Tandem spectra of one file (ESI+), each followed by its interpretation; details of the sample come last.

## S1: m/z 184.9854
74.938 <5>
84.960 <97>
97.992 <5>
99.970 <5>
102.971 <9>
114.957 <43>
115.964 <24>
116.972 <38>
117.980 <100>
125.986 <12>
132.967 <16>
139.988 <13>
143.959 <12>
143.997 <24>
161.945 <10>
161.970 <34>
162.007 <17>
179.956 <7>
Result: Likely inorganic or metal-containing ion. Elutes at 490 s.

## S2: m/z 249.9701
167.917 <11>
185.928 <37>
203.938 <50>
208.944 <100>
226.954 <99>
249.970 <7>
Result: Likely inorganic or metal-containing ion. Elutes at 490 s.

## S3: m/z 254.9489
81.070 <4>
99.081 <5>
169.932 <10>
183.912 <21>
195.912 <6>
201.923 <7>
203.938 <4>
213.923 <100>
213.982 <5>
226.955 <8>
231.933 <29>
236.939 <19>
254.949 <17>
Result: Likely inorganic or metal-containing ion. Elutes at 490 s.

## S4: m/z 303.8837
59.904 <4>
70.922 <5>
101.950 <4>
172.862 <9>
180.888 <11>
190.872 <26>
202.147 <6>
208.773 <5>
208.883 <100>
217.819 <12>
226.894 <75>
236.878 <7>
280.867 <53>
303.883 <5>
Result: Likely inorganic or metal-containing ion. Elutes at 490 s.

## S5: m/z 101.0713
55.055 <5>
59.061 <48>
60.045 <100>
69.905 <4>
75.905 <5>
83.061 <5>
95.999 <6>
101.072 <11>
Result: Tentative composition C4H9N2O+. Elutes at 491 s.

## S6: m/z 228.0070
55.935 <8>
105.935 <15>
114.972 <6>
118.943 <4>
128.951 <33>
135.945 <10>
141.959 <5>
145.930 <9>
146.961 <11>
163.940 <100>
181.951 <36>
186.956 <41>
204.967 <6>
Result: Likely inorganic or metal-containing ion. Elutes at 491 s.

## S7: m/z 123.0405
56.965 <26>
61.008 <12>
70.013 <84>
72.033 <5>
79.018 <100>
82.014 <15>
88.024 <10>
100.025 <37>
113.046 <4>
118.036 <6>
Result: Reads as magnesium adduct ion (MgC4H7N2O+). Elutes at 491 s.

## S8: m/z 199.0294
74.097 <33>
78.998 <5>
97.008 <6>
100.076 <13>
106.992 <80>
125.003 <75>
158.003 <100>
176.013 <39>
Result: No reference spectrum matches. No confident formula. Elutes at 491 s.

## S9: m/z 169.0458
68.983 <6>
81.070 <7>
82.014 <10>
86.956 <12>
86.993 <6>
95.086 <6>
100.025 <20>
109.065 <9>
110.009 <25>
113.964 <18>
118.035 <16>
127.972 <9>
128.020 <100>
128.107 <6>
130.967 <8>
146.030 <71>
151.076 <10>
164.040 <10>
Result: Reads as magnesium adduct ion (MgC5H9N2O3+). A better scan would help confirm this. Elutes at 491 s.

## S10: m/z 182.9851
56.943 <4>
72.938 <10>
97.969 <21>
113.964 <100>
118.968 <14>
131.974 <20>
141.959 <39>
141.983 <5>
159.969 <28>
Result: Likely inorganic or metal-containing ion. Elutes at 492 s.

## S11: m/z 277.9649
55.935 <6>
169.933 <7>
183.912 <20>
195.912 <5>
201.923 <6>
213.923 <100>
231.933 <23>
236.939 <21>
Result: Likely inorganic or metal-containing ion. Elutes at 493 s.

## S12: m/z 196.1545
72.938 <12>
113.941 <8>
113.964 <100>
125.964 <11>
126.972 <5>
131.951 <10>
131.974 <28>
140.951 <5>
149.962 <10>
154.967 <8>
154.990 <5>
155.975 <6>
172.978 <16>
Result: Likely inorganic or metal-containing ion. Elutes at 494 s.

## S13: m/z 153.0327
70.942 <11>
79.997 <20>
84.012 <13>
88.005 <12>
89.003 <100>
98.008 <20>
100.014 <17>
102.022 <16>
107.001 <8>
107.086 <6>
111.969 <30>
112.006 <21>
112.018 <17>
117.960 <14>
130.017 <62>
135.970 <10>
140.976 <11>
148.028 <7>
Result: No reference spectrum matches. No confident formula. Elutes at 494 s.

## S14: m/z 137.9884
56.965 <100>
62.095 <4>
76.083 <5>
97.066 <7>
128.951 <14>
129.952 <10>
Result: Likely inorganic or metal-containing ion. Elutes at 494 s.

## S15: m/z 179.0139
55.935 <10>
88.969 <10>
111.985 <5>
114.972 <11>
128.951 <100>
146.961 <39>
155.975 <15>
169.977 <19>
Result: Likely inorganic or metal-containing ion. Elutes at 495 s.

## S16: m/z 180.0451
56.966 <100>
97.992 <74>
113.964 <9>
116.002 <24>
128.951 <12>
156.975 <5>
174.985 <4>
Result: Reads as calcium adduct ion (CaC6H10N3O+). Elutes at 495 s.

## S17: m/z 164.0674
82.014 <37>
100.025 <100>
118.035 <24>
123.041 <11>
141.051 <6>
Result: Reads as magnesium adduct ion (MgC6H10N3O+). Elutes at 496 s.

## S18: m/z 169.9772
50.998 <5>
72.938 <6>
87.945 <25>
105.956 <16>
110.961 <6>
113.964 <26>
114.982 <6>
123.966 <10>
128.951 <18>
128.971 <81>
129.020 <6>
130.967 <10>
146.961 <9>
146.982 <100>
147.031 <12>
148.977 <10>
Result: Likely inorganic or metal-containing ion. Elutes at 496 s.

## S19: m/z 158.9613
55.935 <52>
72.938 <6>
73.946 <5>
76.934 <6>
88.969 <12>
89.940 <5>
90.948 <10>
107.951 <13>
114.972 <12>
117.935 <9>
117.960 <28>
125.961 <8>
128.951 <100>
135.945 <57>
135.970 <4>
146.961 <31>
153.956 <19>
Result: Likely inorganic or metal-containing ion. Elutes at 496 s.

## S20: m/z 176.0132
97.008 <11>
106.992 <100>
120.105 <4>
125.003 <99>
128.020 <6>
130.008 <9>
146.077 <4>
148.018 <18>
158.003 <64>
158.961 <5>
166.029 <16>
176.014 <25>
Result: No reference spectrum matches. No confident formula. Precursor loses H2O to 158.003, CO to 148.018. Elutes at 496 s.

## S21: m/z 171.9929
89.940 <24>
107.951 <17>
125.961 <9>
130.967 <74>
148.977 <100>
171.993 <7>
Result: Likely inorganic or metal-containing ion. Elutes at 497 s.

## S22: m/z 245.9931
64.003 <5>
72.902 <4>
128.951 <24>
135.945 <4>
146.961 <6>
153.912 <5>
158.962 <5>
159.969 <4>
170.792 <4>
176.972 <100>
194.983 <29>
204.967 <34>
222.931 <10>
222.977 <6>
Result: Likely inorganic or metal-containing ion. Elutes at 498 s.

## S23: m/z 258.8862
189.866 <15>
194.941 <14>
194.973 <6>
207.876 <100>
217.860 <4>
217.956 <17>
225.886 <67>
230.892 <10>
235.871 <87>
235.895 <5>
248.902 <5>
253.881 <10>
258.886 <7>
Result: Reads as iron adduct ion (Fe2C4H5NO5+). Elutes at 498 s.

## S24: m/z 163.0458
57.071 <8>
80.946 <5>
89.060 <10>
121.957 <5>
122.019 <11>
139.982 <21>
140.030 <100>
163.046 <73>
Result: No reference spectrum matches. No confident formula. Elutes at 498 s.

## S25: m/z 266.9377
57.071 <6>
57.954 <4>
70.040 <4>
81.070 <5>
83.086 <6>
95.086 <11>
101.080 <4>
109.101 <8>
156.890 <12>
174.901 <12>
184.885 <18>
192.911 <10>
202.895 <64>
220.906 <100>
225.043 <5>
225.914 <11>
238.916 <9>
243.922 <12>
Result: Likely inorganic or metal-containing ion. Elutes at 498 s.

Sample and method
Instrument: Q Exactive
Run type: blank
Method: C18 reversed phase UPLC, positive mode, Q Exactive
Data set: Massive Cotton pos gutcontent faeces
